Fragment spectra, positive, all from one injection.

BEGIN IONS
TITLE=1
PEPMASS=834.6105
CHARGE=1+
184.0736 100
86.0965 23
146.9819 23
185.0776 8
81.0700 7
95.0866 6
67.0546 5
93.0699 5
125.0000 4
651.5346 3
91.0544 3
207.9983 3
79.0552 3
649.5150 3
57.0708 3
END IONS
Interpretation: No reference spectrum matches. No confident formula. By mass alone: 95.0866 C7H11+, 93.0699 C7H9+, 86.0965 C5H12N+, 81.0700 C6H9+, 67.0546 C5H7+. Observed at 307 s.

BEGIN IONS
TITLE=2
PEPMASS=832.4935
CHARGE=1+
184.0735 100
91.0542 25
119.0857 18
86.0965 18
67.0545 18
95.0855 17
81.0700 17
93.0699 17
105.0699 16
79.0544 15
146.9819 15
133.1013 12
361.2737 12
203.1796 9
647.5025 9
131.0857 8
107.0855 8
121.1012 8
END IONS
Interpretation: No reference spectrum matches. No confident formula. By mass alone: 133.1013 C10H13+, 131.0857 C10H11+, 121.1012 C9H13+, 119.0857 C9H11+, 107.0855 C8H11+, 105.0699 C8H9+, 95.0855 C7H11+, 93.0699 C7H9+, 91.0542 C7H7+, 86.0965 C5H12N+, 81.0700 C6H9+, 79.0544 C6H7+, 67.0545 C5H7+. Possible markers: 91.0542 (benzyl or tropylium). Observed at 326 s.

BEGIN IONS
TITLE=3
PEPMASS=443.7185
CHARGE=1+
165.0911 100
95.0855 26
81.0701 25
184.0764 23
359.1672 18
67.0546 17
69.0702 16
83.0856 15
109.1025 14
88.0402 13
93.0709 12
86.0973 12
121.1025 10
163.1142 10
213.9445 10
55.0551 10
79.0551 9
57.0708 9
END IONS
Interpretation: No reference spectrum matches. No confident formula. By mass alone: 95.0855 C7H11+, 93.0709 C7H9+, 88.0402 C3H6NO2+, 86.0973 C5H12N+, 83.0856 C6H11+, 81.0701 C6H9+, 79.0551 C6H7+, 69.0702 C5H9+, 67.0546 C5H7+, 57.0708 C4H9+, 55.0551 C4H7+. Observed at 332 s.

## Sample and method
Sample origin: Mus musculus
Mass spectrometer: Q-Exactive
Preparation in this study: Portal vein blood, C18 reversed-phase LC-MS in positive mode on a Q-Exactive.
This injection: genotype: LDLR knockout; time: 4 weeks; material: portal vein blood; latitude and longitude as deposited: 32.84 N, 117.26 W; treatment: intermittent hypoxia (IHH); medium: high-fat diet; method: C18 reversed-phase, positive mode, Q-Exactive
Study: Mouse Blood Metabolites
MassIVE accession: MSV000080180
